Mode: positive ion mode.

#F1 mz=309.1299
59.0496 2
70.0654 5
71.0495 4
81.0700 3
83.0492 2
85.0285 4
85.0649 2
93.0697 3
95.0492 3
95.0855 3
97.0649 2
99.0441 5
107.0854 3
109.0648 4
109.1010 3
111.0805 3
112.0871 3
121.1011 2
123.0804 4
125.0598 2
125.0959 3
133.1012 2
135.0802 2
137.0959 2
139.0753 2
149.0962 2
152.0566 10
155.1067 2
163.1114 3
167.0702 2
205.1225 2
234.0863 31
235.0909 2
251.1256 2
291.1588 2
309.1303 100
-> Fragments with one fitting formula: 163.1114 C11H15O+, 155.1067 C9H15O2+, 149.0962 C10H13O+, 137.0959 C9H13O+, 135.0802 C9H11O+, 133.1012 C10H13+, 125.0959 C8H13O+, 125.0598 C7H9O2+, 123.0804 C8H11O+, 121.1011 C9H13+, 112.0871 C5H10N3+, 111.0805 C7H11O+, 109.1010 C8H13+, 109.0648 C7H9O+, 107.0854 C8H11+, 99.0441 C5H7O2+, 97.0649 C6H9O+, 95.0855 C7H11+, 95.0492 C6H7O+, 93.0697 C7H9+, 85.0649 C5H9O+, 85.0285 C4H5O2+, 83.0492 C5H7O+, 81.0700 C6H9+, 71.0495 C4H7O+, 70.0654 C4H8N+, 59.0496 C3H7O+. Possible markers: 70.0654 (proline immonium). Formula candidates: C12H25N2O3S2+ (92% of fragment height). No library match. RT 2.0 min.

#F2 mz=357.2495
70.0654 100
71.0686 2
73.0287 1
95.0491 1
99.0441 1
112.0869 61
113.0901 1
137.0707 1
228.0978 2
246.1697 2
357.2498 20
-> Best ion formula, uncertain: C17H33N4O4+. This ion alone may not settle the call. Estimated probability 0.73. RT 2.0 min.
Peak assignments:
  357.2498: precursor
  112.0869: C5H10N3+
  70.0654: C4H8N+

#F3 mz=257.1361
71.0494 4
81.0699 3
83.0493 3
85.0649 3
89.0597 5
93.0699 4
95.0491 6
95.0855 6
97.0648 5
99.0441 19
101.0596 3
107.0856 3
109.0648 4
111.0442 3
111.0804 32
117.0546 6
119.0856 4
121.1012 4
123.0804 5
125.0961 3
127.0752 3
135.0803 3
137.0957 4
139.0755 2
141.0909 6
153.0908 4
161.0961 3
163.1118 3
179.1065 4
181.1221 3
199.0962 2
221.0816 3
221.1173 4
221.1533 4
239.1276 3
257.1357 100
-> Likely formula C11H22O5 ([M+Na]+, ion C11H22NaO5+). This ion alone may not settle the call. Estimated probability 0.81. RT 2.0 min.
Peak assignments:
  257.1357: precursor
  181.1221: C11H17O2+ loss of H5NaO3
  179.1065: C11H15O2+ loss of H7NaO3
  163.1118: C11H15O+ loss of H7NaO4
  161.0961: C11H13O+ loss of H9NaO4
  153.0908: C9H13O2+
  141.0909: C8H13O2+
  139.0755: C8H11O2+
  137.0957: C9H13O+
  135.0803: C9H11O+
  127.0752: C7H11O2+
  125.0961: C8H13O+
  123.0804: C8H11O+
  121.1012: C9H13+
  119.0856: C9H11+
  117.0546: C5H9O3+
  111.0804: C7H11O+
  111.0442: C6H7O2+
  109.0648: C7H9O+
  107.0856: C8H11+
  101.0596: C5H9O2+
  99.0441: C5H7O2+
  97.0648: C6H9O+
  95.0855: C7H11+
  95.0491: C6H7O+
  93.0699: C7H9+
  89.0597: C4H9O2+
  85.0649: C5H9O+
  83.0493: C5H7O+
  81.0699: C6H9+
  71.0494: C4H7O+

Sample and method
Source given for the study: environmental samples
Instrument: Q Exactive
Preparation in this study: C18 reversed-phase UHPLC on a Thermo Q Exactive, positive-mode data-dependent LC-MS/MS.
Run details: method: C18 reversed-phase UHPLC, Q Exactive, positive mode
Study: EMP 500 Metabolomics
Accession: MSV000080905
